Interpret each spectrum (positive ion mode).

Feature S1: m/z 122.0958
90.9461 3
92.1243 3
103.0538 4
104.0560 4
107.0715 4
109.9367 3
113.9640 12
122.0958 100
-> Tentative composition C8H12N+. A better scan would help confirm this. RT 0.8 min.

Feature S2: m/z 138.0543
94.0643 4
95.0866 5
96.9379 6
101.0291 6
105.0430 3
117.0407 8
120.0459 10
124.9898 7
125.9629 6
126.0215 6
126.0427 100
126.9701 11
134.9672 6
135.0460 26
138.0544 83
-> Tentative composition C7H8NO2+. RT 0.9 min.

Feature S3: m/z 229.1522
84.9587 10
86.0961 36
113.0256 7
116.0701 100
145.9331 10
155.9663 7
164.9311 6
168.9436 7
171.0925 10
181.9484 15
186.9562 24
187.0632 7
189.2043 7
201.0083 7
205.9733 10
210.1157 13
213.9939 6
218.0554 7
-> Low-mass fragments fit 116.0701 C5H10NO2+, 86.0961 C5H12N+. RT 2.0 min.

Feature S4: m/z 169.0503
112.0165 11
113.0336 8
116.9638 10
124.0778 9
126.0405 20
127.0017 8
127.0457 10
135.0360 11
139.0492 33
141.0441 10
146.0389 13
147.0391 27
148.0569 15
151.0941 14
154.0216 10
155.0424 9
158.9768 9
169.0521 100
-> Low-mass fragments fit 141.0441 C9H5N2+, 127.0017 C5H3O4+. RT 2.2 min.

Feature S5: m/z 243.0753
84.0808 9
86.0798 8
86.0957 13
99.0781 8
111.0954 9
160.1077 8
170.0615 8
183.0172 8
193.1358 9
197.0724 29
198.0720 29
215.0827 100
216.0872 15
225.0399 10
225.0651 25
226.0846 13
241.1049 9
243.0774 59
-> Mass differences fit H2O to 225.0651. Low-mass fragments fit 86.0957 C5H12N+, 84.0808 C5H10N+. RT 2.2 min.

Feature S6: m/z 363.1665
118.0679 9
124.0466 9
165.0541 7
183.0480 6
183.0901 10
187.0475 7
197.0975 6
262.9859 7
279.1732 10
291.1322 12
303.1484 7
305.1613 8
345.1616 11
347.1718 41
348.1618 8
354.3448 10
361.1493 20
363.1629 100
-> No annotation. RT 2.3 min.

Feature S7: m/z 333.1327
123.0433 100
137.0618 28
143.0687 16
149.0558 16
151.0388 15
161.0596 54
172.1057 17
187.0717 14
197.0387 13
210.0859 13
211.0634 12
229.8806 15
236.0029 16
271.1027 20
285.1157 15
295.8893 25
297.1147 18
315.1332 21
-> Likely formula C18H20O6 ([M+H]+, ion C18H21O6+). RT 2.5 min.

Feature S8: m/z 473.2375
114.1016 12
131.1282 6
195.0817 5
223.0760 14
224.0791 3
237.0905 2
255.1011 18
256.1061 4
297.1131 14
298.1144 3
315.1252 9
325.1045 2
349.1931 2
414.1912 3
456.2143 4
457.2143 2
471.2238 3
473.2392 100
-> Low-mass fragments fit 131.1282 C5H15N4+, 114.1016 C5H12N3+. RT 3.1 min.

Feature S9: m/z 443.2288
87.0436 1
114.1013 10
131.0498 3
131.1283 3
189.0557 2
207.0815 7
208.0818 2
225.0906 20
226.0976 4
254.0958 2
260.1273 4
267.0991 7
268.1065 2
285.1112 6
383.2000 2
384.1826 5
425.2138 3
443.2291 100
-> Likely formula C23H30N4O5 ([M+H]+, ion C23H31N4O5+). A better scan would help confirm this. (p = 0.80). RT 3.1 min.

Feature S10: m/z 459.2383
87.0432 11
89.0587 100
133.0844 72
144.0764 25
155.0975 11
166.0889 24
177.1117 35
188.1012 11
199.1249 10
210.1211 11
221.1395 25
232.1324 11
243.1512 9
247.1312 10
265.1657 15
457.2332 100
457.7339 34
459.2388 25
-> Tentative composition C26H35O7+. Another ion of the same compound would help confirm this. RT 3.3 min.

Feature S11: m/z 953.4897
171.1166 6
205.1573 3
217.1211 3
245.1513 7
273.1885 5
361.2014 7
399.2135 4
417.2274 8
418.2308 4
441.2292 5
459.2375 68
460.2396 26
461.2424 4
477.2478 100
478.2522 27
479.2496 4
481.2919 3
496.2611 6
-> Main product ions: 477.2478 C26H37O8+, 459.2375 C26H35O7+, 417.2274 C24H33O6+, 245.1513 C16H21O2+. Tentative composition C52H73O16+. (p = 0.79). RT 3.3 min.

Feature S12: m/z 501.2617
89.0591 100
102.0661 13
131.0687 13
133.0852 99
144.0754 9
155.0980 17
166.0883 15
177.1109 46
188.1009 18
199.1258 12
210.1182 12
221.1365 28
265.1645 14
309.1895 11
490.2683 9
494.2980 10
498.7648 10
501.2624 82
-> Low-mass fragments fit 144.0754 C5H10N3O2+, 89.0591 C4H9O2+. RT 3.4 min.

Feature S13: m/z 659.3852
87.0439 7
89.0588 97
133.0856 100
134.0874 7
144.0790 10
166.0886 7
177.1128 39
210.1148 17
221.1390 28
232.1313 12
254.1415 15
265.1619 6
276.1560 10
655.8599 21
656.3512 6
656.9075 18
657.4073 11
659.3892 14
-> Low-mass fragments fit 89.0588 C4H9O2+, 87.0439 C4H7O2+. RT 3.7 min.

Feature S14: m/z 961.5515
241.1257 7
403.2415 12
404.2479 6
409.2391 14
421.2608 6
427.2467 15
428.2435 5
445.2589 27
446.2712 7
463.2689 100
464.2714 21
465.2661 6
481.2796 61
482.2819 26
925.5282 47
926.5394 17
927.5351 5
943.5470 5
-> Mass differences fit 2 H2O to 925.5282. Assigned ions: 481.2796 C26H41O8+, 463.2689 C26H39O7+. Tentative composition C52H81O16+. (p = 0.51). RT 3.9 min.

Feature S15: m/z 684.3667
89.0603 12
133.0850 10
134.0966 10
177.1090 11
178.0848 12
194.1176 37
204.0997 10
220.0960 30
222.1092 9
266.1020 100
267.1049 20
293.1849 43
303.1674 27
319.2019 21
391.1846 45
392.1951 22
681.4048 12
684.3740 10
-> Low-mass fragments fit 134.0966 C9H12N+, 89.0603 C4H9O2+. RT 4.1 min.

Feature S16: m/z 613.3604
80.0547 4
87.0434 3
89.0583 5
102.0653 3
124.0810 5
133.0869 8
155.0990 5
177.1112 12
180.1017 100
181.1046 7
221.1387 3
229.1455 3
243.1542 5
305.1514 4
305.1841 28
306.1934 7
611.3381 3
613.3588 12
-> Tentative composition C33H49N4O7+. A better scan would help confirm this. (p = 0.76). RT 4.2 min.

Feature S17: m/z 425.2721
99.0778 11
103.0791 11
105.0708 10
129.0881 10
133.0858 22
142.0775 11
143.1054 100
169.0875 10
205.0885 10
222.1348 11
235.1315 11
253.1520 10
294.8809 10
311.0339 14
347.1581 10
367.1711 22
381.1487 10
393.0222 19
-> Tentative composition C20H41O9+. A better scan would help confirm this. (p = 0.78). RT 4.2 min.

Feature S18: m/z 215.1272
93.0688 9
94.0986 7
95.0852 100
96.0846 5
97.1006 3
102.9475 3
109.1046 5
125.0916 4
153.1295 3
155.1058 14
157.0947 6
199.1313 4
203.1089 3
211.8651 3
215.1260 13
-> Mass differences fit C2H4O2 to 155.1058. Assigned ions: 155.1058 C9H15O2+, 95.0852 C7H11+, 93.0688 C7H9+. Likely formula C11H18O4 ([M+H]+, ion C11H19O4+). (p = 0.86). RT 4.3 min.
Candidates for C11H18O4 [M+H]+, with the chance of each: 0.10 [2-(acetyloxymethyl)cyclopentyl]methyl acetate, CC(=O)OCC1CCCC1COC(C)=O | 0.06 [1-(acetyloxymethyl)cyclopentyl]methyl acetate, CC(=O)OCC1(COC(C)=O)CCCC1 | 0.03 [(1R,2R)-2-acetyloxycycloheptyl] acetate, CC(=O)OC1CCCCCC1OC(C)=O | 0.81 none of these

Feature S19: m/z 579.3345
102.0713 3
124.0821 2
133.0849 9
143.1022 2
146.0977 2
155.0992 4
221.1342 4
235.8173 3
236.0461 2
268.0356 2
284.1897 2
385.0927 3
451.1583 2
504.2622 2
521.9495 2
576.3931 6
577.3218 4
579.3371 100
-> Composition C26H52NaO12+; not identified further. Another ion of the same compound would help confirm this. RT 4.4 min.

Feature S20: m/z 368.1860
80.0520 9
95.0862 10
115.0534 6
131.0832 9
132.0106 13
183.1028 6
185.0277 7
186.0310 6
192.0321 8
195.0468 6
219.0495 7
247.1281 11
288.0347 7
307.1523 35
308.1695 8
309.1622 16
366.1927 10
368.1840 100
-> Tentative composition C22H26NO4+. A better scan would help confirm this. RT 4.4 min.

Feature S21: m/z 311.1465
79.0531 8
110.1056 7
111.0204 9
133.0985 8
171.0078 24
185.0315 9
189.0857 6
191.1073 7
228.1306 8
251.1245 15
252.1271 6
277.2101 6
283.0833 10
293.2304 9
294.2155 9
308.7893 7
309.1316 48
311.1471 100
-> Mass differences fit C2H4O2 to 251.1245. Fragments: 251.1245 C12H20NaO4+, 79.0531 C6H7+. Tentative composition C14H24NaO6+. RT 4.5 min.

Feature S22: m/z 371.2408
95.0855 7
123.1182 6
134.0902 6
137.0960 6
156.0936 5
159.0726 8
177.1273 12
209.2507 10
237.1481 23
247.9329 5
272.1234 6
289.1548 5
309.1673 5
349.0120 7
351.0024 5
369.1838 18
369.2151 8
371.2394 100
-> Low-mass fragments fit 137.0960 C9H13O+, 95.0855 C7H11+. RT 4.6 min.

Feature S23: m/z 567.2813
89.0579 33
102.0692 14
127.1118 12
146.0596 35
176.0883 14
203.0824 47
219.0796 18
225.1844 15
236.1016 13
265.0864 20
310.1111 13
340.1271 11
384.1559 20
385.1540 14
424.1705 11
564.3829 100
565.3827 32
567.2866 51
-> Low-mass fragments fit 127.1118 C8H15O+. RT 4.7 min.

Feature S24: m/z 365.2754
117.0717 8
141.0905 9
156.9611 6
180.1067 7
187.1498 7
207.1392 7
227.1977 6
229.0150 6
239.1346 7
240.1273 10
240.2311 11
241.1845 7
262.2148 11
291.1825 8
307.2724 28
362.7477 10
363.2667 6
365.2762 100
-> Tentative composition C19H38N2NaO3+. A better scan would help confirm this. RT 4.7 min.

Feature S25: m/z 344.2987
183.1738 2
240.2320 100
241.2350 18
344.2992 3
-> Composition C19H39N2O3+; not identified further. Class: Carboxylic acids and derivatives. The selected precursor is its M+1 isotope peak. (p = 0.96). RT 4.7 min.

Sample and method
Organism: Homo sapiens
MS platform: maXis
Study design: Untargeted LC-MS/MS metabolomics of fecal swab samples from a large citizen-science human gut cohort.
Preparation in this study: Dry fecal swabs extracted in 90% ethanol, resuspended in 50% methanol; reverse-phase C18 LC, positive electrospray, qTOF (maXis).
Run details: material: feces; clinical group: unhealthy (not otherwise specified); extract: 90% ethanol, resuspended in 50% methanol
Project: AmericanGut3K dataset
